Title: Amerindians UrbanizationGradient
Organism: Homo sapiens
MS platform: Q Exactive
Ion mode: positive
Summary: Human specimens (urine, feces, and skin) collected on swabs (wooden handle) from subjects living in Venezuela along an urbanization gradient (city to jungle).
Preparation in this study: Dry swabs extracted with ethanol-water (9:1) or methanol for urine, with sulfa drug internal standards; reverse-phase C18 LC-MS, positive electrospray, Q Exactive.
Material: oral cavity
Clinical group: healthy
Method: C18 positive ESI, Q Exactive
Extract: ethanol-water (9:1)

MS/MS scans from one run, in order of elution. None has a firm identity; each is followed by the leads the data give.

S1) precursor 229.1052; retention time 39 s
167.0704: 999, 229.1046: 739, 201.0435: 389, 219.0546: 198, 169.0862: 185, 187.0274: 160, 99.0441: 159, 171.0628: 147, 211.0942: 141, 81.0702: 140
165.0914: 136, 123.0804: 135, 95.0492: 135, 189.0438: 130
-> Ion formula probably C9H18NaO5+. This spectrum alone may not be enough to confirm it.

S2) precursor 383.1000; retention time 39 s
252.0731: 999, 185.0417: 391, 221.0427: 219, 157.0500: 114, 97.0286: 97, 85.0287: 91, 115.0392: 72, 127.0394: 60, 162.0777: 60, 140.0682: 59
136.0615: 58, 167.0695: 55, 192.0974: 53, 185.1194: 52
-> By mass alone: 127.0394 C6H7O3+, 115.0392 C5H7O3+, 97.0286 C5H5O2+, 85.0287 C4H5O2+.

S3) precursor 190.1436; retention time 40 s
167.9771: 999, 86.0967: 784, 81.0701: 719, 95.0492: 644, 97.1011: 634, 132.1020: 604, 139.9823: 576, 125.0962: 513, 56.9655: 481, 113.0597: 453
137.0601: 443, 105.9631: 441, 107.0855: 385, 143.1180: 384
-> Ion formula probably C9H20NO3+. Confidence 0.76.
Peaks:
  81.0701 C6H9+
  86.0967 C5H12N+
  95.0492 C6H7O+ (C3H13NO2 lost)
  97.1011 C7H13+ (C2H7NO3 lost)
  107.0855 C8H11+ (CH9NO3 lost)
  113.0597 C6H9O2+ (C3H11NO lost)
  132.1020 C6H14NO2+ (C3H6O lost)
Possible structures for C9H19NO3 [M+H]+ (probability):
  CC(C)CC(NC(C)CO)C(=O)O, p=11%
  something else, p=89%

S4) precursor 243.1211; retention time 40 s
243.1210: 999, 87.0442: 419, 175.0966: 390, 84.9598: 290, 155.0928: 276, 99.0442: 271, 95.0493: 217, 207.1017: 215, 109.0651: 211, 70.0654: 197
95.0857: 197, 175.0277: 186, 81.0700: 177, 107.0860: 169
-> By mass alone: 155.0928 C6H11N4O+, 109.0651 C7H9O+, 107.0860 C8H11+, 95.0857 C7H11+, 87.0442 C4H7O2+, 81.0700 C6H9+, 70.0654 C4H8N+.

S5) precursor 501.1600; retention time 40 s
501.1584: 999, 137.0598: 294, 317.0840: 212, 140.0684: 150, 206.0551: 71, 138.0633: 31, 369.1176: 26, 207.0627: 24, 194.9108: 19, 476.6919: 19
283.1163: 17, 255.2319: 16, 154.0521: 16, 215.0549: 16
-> Tentatively Kelampayoside A, COc1cc(OC2OC(COC3OCC(O)(CO)C3O)C(O)C(O)C2O)cc(OC)c1OC or a related isomer (C20H30O13, [M+Na]+). Confidence 0.64.
Peaks:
  137.0598 C8H9O2+
  206.0551 C9H11NaO4+•
  207.0627 C9H12NaO4+
  215.0549 C9H11O6+
  317.0840 C11H18NaO9+
  501.1584 C20H30NaO13+ (precursor)
Possible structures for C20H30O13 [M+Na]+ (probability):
  Kelampayoside A, COc1cc(OC2OC(COC3OCC(O)(CO)C3O)C(O)C(O)C2O)cc(OC)c1OC, p=14%
  COc1cc(OC2OC(COC3OCC(O)C(O)C3O)C(O)C(O)C2O)cc(OC)c1OC, p=4%
  something else, p=82%

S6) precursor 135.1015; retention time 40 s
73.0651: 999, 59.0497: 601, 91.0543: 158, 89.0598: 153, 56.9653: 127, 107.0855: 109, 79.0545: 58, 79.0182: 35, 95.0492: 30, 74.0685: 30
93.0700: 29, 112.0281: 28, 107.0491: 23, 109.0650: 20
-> Likely formula C6H14O3 ([M+H]+, ion C6H15O3+). A better scan would help confirm this. Confidence 0.92.
Peaks:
  59.0497 C3H7O+ (C3H8O2 lost)
  73.0651 C4H9O+ (C2H6O2 lost)
  89.0598 C4H9O2+ (C2H6O lost)
Possible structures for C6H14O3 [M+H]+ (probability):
  2-(2-Ethoxyethoxy)ethanol, CCOCCOCCO, p=41%
  something else, p=59%

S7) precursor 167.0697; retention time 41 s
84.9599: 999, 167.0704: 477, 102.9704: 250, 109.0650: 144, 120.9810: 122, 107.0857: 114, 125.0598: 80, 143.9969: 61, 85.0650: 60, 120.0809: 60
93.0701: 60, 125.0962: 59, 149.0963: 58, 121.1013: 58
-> Likely formula C9H10O3 ([M+H]+, ion C9H11O3+). Some main peaks are unassigned, so the spectrum may be mixed.

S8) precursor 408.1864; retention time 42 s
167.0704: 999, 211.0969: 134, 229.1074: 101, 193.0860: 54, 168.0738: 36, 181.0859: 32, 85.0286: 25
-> Tentatively COc1cc(CC(O)CO)cc(OC)c1OC1OC(CO)C(O)C(O)C1O or a related isomer (C17H26O10, [M+NH4]+). Confidence 0.53.
Peaks:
  167.0704 C9H11O3+
  193.0860 C11H13O3+
  211.0969 C11H15O4+
  229.1074 C11H17O5+
Possible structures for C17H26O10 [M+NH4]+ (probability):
  COc1cc(CC(O)CO)cc(OC)c1OC1OC(CO)C(O)C(O)C1O, p=53%
  Todatriol glucoside, COc1cc(CC(O)COC2OC(CO)C(O)C(O)C2O)cc(O)c1OC, p=10%
  COc1cc(CC(O)COC2OC(CO)C(O)C(O)C2O)cc(OC)c1O, p=6%
  something else, p=31%

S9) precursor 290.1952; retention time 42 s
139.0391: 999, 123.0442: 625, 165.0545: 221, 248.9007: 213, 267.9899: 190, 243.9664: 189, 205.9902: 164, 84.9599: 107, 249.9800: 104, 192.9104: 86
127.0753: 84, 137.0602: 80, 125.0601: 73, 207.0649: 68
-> Ion formula probably C14H28NO5+. A better scan would help confirm this. Confidence 0.74.
Peaks:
  123.0442 C7H7O2+
  125.0601 C7H9O2+
  127.0753 C7H11O2+
  137.0602 C8H9O2+
  139.0391 C7H7O3+

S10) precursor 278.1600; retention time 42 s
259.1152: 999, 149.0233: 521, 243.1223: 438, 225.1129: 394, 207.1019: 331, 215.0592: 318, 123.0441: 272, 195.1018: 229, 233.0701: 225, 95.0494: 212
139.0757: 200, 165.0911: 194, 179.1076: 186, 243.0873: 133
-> Likely formula C12H20O6 ([M+NH4]+, ion C12H24NO6+). A better scan would help confirm this. Confidence 0.90.
Peaks:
  95.0494 C6H7O+
  123.0441 C7H7O2+
  139.0757 C8H11O2+
  149.0233 C8H5O3+
  165.0911 C10H13O2+
  179.1076 C11H15O2+ (CH9NO4 lost)
  195.1018 C11H15O3+ (CH9NO3 lost)
  207.1019 C12H15O3+ (H9NO3 lost)
  225.1129 C12H17O4+ (2 H2O + NH3 lost)
  243.1223 C12H19O5+ (H2O + NH3 lost)

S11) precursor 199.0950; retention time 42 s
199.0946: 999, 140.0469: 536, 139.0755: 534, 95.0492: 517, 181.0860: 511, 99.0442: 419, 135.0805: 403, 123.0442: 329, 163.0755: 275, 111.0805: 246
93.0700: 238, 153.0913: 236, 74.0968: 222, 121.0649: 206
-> By mass alone: 93.0700 C7H9+.

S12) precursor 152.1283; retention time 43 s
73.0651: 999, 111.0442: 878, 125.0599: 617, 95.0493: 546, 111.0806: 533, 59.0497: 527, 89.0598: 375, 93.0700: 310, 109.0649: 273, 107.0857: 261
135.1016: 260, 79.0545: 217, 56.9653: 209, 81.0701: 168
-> [M+NH4]+ of C6H14O3; best candidate, uncertain: 2-(2-Ethoxyethoxy)ethanol, CCOCCOCCO. Some main peaks are unassigned, so the spectrum may be mixed.

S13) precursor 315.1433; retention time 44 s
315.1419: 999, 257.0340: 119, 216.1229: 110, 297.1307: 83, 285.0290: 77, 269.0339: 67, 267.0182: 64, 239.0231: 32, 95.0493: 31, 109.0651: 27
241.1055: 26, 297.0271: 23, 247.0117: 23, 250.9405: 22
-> By mass alone: 109.0651 C7H9O+.

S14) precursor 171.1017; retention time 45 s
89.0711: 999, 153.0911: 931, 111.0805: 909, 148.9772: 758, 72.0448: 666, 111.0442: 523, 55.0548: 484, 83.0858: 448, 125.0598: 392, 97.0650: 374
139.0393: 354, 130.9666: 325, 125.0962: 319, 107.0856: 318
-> Likely formula C9H14O3 ([M+H]+, ion C9H15O3+). Confidence 0.97.
Peaks:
  55.0548 C4H7+
  83.0858 C6H11+ (C3H4O3 lost)
  97.0650 C6H9O+ (C3H6O2 lost)
  107.0856 C8H11+ (CH2O2 + H2O lost)
  111.0442 C6H7O2+ (C3H8O lost)
  111.0805 C7H11O+ (C2H4O2 lost)
  125.0598 C7H9O2+ (C2H6O lost)
  153.0911 C9H13O2+ (H2O lost)

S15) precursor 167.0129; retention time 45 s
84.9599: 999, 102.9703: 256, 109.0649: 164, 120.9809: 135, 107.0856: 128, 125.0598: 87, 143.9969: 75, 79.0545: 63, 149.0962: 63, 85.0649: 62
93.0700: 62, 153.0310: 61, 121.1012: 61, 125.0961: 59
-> Probably not a sample metabolite as such: calcium adduct ion, CaC5H7N2O2+. A better scan would help confirm this. Confidence 0.87.
